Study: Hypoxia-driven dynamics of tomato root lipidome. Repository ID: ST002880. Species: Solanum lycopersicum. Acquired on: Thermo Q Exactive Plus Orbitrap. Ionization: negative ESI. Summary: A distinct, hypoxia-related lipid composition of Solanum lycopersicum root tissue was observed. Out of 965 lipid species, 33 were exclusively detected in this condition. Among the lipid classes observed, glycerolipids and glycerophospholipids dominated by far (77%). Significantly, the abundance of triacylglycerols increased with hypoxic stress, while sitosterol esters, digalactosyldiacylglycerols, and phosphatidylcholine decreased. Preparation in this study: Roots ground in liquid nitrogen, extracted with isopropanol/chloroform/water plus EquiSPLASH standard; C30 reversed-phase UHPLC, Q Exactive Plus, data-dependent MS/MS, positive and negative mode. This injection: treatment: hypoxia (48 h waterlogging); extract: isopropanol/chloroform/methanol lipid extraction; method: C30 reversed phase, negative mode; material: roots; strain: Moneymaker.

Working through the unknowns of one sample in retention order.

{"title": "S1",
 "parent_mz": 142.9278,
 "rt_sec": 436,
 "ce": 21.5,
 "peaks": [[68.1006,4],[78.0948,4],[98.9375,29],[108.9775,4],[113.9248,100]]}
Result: Reads as inorganic or metal-containing ion.

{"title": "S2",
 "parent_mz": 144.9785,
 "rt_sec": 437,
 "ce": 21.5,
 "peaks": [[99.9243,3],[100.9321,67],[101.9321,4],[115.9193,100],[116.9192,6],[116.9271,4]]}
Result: Reads as inorganic or metal-containing ion. The spectrum may be mixed.

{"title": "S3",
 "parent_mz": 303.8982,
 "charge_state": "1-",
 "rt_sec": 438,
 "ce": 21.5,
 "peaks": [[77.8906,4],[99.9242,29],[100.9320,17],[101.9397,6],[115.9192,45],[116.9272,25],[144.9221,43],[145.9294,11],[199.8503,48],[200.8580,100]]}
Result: Reads as inorganic or metal-containing ion.

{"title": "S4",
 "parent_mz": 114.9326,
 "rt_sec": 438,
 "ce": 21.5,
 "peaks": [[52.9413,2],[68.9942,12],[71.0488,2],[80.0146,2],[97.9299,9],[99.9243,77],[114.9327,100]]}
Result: Reads as inorganic or metal-containing ion. A better scan would help confirm this.

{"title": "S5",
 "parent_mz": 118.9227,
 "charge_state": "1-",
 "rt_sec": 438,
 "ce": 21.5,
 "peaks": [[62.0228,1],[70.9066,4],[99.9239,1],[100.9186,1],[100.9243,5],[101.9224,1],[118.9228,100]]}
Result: Reads as inorganic or metal-containing ion.

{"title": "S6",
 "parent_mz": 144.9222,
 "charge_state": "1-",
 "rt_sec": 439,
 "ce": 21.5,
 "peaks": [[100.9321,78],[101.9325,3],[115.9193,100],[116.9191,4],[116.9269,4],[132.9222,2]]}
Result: Reads as inorganic or metal-containing ion.

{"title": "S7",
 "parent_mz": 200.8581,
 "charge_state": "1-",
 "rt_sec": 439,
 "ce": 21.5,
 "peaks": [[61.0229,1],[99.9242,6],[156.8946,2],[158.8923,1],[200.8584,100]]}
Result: Reads as inorganic or metal-containing ion.

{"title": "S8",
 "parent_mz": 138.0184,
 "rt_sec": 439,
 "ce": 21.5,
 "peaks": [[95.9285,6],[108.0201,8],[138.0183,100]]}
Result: Reads as inorganic or metal-containing ion. A better scan would help confirm this.

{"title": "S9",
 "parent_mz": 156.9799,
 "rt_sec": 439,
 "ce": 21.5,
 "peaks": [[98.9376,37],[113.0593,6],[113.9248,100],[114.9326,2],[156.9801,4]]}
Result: Reads as inorganic or metal-containing ion.

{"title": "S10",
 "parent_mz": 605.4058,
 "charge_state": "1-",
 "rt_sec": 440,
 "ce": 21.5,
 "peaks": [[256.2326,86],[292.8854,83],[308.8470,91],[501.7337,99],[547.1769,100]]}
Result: Best ion formula, uncertain: C35H57O8-. A better scan would help confirm this. Much of the strong signal is not assigned to this ion.

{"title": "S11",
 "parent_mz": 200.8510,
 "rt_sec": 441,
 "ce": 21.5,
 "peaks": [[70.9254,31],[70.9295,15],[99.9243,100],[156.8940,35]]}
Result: Reads as inorganic or metal-containing ion. A better scan would help confirm this. The spectrum may be mixed.

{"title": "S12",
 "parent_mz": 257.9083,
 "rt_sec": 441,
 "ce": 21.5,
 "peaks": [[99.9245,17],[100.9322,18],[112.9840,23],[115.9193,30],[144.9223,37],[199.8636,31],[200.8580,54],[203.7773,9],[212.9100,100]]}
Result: Reads as inorganic or metal-containing ion.

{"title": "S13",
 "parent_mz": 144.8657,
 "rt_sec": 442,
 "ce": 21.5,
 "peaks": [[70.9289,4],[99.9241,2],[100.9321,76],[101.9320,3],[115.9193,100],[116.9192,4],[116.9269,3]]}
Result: Reads as inorganic or metal-containing ion. The spectrum may be mixed.

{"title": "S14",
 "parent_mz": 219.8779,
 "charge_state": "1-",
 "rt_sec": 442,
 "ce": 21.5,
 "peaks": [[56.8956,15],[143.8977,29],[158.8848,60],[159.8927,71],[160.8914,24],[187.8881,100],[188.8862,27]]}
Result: Reads as inorganic or metal-containing ion.

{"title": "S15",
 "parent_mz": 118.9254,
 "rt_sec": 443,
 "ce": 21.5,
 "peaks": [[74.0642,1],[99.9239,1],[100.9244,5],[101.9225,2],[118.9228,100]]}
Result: Reads as inorganic or metal-containing ion.

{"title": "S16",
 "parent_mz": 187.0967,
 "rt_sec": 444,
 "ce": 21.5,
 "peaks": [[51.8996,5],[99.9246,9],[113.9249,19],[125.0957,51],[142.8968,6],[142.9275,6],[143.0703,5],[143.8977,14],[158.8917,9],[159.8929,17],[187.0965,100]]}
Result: Reads as inorganic or metal-containing ion. A better scan would help confirm this.

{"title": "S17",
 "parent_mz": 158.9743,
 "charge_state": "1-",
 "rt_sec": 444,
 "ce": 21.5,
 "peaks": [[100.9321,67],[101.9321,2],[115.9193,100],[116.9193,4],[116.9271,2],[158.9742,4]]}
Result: Reads as inorganic or metal-containing ion.

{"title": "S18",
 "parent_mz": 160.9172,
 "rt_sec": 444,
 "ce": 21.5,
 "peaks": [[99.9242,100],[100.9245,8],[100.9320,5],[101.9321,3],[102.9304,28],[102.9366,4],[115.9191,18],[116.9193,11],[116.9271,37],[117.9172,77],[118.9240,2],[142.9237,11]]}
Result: Reads as inorganic or metal-containing ion. The spectrum may be mixed.

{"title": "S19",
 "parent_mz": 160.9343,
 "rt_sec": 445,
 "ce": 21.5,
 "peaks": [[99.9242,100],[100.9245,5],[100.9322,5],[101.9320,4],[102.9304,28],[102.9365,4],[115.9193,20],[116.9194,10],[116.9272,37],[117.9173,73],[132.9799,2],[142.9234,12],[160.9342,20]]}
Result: Reads as inorganic or metal-containing ion. The spectrum may be mixed.

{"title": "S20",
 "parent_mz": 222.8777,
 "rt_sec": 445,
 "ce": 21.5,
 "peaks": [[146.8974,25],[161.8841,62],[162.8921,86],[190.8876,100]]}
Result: Reads as inorganic or metal-containing ion.

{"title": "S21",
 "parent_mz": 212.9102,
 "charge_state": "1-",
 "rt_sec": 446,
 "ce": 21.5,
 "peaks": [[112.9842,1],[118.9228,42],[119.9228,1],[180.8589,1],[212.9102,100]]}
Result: Reads as inorganic or metal-containing ion.

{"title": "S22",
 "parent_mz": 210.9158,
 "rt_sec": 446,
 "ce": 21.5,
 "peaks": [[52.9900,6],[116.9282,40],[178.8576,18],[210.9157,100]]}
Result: Reads as inorganic or metal-containing ion. A better scan would help confirm this.
